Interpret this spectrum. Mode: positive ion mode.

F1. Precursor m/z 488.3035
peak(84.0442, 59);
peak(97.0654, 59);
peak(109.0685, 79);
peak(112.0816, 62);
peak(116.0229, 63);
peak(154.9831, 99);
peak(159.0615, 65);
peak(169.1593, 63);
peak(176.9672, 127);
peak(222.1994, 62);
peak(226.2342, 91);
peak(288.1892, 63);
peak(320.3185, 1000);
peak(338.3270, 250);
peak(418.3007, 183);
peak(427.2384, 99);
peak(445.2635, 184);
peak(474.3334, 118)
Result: By mass alone: 169.1593 C11H21O+, 97.0654 C6H9O+, 84.0442 C4H6NO+. Formula: undetermined. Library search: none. RT 359 s.

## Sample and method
Sample origin: Homo sapiens
Acquired on: maXis
Method: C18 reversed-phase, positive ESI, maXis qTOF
Material: sputum
Dataset: Cross Sectional CF Sputum Samples
Tags: cystic fibrosis, sputum
